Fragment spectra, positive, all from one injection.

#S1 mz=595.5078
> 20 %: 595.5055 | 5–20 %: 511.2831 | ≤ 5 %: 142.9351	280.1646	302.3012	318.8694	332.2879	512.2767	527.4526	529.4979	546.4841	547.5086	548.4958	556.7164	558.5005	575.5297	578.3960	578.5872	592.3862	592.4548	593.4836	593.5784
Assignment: No confident formula. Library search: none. It comes off at 13.0 min.

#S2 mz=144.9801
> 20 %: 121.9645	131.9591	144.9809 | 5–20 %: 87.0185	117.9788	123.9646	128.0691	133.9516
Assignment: Likely inorganic or metal-containing ion. This scan alone may not settle the call. It comes off at 12.9 min.

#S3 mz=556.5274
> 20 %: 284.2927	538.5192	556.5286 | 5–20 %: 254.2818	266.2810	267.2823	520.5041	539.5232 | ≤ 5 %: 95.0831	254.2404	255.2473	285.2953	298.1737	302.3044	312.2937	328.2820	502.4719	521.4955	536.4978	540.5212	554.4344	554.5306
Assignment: Probably Cer 34:0;O3, C34H69NO4, as [M+H]+. It comes off at 13.2 min.
Assigned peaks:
- 95.0831 C7H11+
- 254.2818 C17H36N+
- 266.2810 C18H36N+
- 284.2927 C18H38NO+
- 302.3044 C18H40NO2+
- 328.2820 C19H38NO3+
- 520.5041 C34H66NO2+ (2 H2O lost)
- 538.5192 C34H68NO3+ (H2O lost)
- 556.5286 C34H70NO4+ precursor

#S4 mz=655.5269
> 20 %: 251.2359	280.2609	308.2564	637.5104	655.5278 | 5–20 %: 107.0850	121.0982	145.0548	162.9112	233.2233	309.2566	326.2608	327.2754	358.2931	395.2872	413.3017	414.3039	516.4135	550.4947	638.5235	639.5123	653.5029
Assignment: [M+H]+ of C37H70N2O7; a weak lead is NAGlySer 15:0/17:0, CCCCCCCCCCCCCCC(=O)OC(CCCCCCCC)CCCCCCCC(=O)NCC(=O)NC(CO)C(=O)O or something close to it. It comes off at 13.1 min.
Possible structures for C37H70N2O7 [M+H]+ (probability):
- CC(C)CCCCCCCCCCCC(=O)OC(CCCCCCCCCCCC(C)C)CC(=O)NCC(=O)NC(CO)C(=O)O, p=0.23
- NAGlySer 15:0/17:0, CCCCCCCCCCCCCCC(=O)OC(CCCCCCCC)CCCCCCCC(=O)NCC(=O)NC(CO)C(=O)O, p=0.21
- CCCCCCCCCCCCCCCCCCCCC(=O)OC(CCCC)CCCCCC(=O)NCC(=O)NC(CO)C(=O)O, p=0.07
- CCCC(C)CCCCCCCCCC(CC(=O)NCC(=O)NC(CO)C(=O)O)OC(=O)CCCCCCCCCCCC(C)C, p=0.06
- none of these, p=0.43
Assigned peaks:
- 107.0850 C8H11+
- 233.2233 C17H29+
- 251.2359 C17H31O+
- 280.2609 C18H34NO+
- 308.2564 C19H34NO2+
- 309.2566 C23H33+
- 327.2754 C22H35N2+
- 358.2931 C20H40NO4+
- 395.2872 C22H39N2O4+
- 413.3017 C22H41N2O5+
- 637.5104 C37H69N2O6+ (H2O lost)
- 655.5278 C37H71N2O7+ precursor

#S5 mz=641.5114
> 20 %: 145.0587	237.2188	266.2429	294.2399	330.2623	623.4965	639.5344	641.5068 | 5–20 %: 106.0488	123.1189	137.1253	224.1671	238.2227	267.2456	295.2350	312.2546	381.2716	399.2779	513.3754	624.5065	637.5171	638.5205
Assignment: Ion C36H69N2O7+, likely [M+H]+ of C36H68N2O7; structure open. Class: Carboxylic acids and derivatives. This scan alone may not settle the call. It comes off at 12.9 min.
Possible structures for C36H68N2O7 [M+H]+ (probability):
- NAGlySer 15:0/16:0, CCCCCCCCCCCCCCC(=O)OC(CCCCCCCC)CCCCCCC(=O)NCC(=O)NC(CO)C(=O)O, p=0.23
- Topostin D (D640), CCCCCCCCCCCCCC(CC(=O)NCC(=O)NC(CO)C(=O)O)OC(=O)CCCCCCCCCCCC(C)C, p=0.13
- CC(C)CCCCCCCCCCCC(=O)OC(CCCCCCCCCCC(C)C)CC(=O)NCC(=O)NC(CO)C(=O)O, p=0.07
- none of these, p=0.57
Assigned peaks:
- 106.0488 C3H8NO3+
- 145.0587 C5H9N2O3+
- 237.2188 C16H29O+
- 266.2429 C17H32NO+
- 294.2399 C18H32NO2+
- 295.2350 C17H31N2O2+
- 330.2623 C18H36NO4+
- 381.2716 C21H37N2O4+
- 399.2779 C21H39N2O5+
- 513.3754 C29H53O7+
- 623.4965 C36H67N2O6+ (H2O lost)
- 641.5068 C36H69N2O7+ precursor

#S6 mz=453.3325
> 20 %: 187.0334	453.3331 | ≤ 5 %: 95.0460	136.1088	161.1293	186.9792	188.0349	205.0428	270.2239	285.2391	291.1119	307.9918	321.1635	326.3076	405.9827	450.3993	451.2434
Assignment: Ion formula probably C30H45O3+. This scan alone may not settle the call. It comes off at 13.0 min.

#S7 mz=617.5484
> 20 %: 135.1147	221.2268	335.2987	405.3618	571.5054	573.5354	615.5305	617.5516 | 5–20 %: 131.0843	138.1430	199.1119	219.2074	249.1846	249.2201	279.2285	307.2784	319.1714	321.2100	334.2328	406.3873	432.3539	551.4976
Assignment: Ion formula probably C40H73O4+. It comes off at 13.3 min.

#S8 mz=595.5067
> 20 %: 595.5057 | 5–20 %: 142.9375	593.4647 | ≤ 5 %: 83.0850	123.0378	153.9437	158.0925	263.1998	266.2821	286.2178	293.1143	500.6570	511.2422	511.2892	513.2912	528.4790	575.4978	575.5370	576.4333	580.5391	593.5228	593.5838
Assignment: Precursor loses HF to 575.4978. By mass alone: 83.0850 C6H11+. No confident formula. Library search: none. It comes off at 13.0 min.

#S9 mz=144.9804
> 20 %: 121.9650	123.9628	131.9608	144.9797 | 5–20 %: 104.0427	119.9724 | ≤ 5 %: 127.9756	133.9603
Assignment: Likely inorganic or metal-containing ion. This scan alone may not settle the call. It comes off at 12.9 min.

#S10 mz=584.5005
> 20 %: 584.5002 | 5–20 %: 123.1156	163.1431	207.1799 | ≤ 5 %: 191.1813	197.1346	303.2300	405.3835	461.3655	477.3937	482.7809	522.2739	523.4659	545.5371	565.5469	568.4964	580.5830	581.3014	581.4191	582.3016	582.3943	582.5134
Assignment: Ion formula C36H67NNaO3+; adduct and structure open. This ion alone may not settle the call. It comes off at 13.3 min.

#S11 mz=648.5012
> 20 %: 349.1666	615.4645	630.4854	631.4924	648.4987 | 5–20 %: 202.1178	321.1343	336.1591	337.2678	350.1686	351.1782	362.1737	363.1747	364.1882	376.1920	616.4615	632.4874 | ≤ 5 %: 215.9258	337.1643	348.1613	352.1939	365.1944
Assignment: Ion formula probably C42H66NO4+. It comes off at 13.1 min.
Assigned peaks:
- 336.1591 C21H22NO3+
- 337.2678 C21H37O3+
- 364.1882 C23H26NO3+
- 616.4615 C41H62NO3+ (CH4O lost)
- 630.4854 C42H64NO3+ (H2O lost)
- 648.4987 C42H66NO4+ precursor

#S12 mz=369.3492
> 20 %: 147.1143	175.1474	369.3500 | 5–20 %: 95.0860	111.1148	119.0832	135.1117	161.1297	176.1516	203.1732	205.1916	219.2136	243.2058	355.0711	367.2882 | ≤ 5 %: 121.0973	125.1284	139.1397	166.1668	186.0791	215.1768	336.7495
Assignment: Ion formula probably C27H45+. It comes off at 13.2 min.

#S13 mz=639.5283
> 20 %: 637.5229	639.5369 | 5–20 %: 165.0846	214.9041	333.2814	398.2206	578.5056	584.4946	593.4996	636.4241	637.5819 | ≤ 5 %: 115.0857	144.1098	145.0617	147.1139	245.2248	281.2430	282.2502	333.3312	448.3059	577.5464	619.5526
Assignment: By mass alone: 115.0857 C5H11N2O+. No confident formula. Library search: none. It comes off at 13.3 min.

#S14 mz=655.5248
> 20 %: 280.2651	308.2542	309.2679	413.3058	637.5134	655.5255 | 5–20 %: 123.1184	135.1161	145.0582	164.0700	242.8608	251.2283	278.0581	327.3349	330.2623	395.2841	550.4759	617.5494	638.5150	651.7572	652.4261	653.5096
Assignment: [M+H]+ of C37H70N2O7; a weak lead is NAGlySer 15:0/17:0, CCCCCCCCCCCCCCC(=O)OC(CCCCCCCC)CCCCCCCC(=O)NCC(=O)NC(CO)C(=O)O or something close to it. It comes off at 13.2 min.
Possible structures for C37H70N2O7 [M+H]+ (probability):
- NAGlySer 15:0/17:0, CCCCCCCCCCCCCCC(=O)OC(CCCCCCCC)CCCCCCCC(=O)NCC(=O)NC(CO)C(=O)O, p=0.22
- CC(C)CCCCCCCCCCCC(=O)OC(CCCCCCCCCCCC(C)C)CC(=O)NCC(=O)NC(CO)C(=O)O, p=0.19
- none of these, p=0.59
Assigned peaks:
- 135.1161 C10H15+
- 145.0582 C5H9N2O3+
- 164.0700 C9H10NO2+
- 308.2542 C19H34NO2+
- 327.3349 C20H43N2O+
- 330.2623 C18H36NO4+
- 550.4759 C34H64NO4+
- 637.5134 C37H69N2O6+ (H2O lost)
- 655.5255 C37H71N2O7+ precursor

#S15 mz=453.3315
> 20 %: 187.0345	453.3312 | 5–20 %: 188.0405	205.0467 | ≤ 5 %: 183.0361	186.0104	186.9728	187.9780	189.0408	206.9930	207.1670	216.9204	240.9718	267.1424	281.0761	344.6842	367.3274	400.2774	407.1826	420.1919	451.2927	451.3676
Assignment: Ion formula probably C30H45O3+. This scan alone may not settle the call. It comes off at 12.9 min.

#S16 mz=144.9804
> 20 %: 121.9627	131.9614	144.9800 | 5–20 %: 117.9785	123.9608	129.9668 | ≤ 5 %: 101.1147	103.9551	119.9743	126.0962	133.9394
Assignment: Likely inorganic or metal-containing ion. It comes off at 12.9 min.

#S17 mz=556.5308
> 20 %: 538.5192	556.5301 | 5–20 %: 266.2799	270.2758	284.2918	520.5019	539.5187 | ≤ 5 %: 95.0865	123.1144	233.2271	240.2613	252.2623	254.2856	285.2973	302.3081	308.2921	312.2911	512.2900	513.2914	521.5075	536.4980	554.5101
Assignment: Probably Cer 34:0;O3, C34H69NO4, as [M+H]+. It comes off at 13.1 min.
Assigned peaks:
- 95.0865 C7H11+
- 123.1144 C9H15+
- 233.2271 C17H29+
- 266.2799 C18H36N+
- 270.2758 C17H36NO+
- 284.2918 C18H38NO+
- 520.5019 C34H66NO2+ (2 H2O lost)
- 538.5192 C34H68NO3+ (H2O lost)
- 556.5301 C34H70NO4+ precursor

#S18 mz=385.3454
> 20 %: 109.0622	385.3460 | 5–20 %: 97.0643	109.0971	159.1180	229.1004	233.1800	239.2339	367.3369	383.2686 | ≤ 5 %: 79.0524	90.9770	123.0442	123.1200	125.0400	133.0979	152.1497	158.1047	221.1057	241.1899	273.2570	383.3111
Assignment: Ion formula probably C27H45O+. It comes off at 13.1 min.

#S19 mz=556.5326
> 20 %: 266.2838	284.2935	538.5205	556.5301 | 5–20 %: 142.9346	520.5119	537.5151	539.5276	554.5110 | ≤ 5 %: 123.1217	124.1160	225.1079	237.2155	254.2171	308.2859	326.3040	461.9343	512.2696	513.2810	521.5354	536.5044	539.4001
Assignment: A weak lead: Cer 34:0;O3, C34H69NO4, [M+H]+. This scan alone may not settle the call. It comes off at 13.2 min.
Assigned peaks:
- 266.2838 C18H36N+
- 284.2935 C18H38NO+
- 326.3040 C20H40NO2+
- 538.5205 C34H68NO3+ (H2O lost)
- 556.5301 C34H70NO4+ precursor

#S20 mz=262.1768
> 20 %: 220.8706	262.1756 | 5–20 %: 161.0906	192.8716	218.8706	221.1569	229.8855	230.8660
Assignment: Ion formula probably C16H24NO2+. This scan alone may not settle the call. It comes off at 13.1 min.

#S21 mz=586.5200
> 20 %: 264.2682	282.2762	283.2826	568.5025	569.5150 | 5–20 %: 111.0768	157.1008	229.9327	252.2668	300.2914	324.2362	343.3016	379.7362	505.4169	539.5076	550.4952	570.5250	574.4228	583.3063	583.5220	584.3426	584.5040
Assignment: Ion C38H68NO3+, likely [M+H]+ of C38H67NO3; structure open. It comes off at 13.2 min.
Assigned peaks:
- 157.1008 C12H13+
- 252.2668 C17H34N+
- 264.2682 C18H34N+
- 282.2762 C18H36NO+
- 550.4952 C38H64NO+ (2 H2O lost)
- 568.5025 C38H66NO2+ (H2O lost)

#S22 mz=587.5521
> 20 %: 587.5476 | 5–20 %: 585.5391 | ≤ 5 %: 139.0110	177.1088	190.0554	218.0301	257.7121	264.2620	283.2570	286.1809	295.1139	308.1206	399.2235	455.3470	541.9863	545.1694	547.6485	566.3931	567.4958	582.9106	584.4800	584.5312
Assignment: Ion formula probably C36H72N2NaO2+. This ion alone may not settle the call. It comes off at 13.4 min.

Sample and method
Organism or sample type: Mus musculus
Mass spectrometer: maXis
Study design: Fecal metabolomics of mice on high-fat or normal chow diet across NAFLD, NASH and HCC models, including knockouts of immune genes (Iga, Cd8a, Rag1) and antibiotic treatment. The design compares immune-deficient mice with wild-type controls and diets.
Strain: C57Bl/6
Antibiotics: none
Extract: ethanol-water (9:1)
Material: feces
Method: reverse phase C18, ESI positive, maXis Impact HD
Genotype: wild type
Time: 6 months
Treatment: normal chow diet
Study: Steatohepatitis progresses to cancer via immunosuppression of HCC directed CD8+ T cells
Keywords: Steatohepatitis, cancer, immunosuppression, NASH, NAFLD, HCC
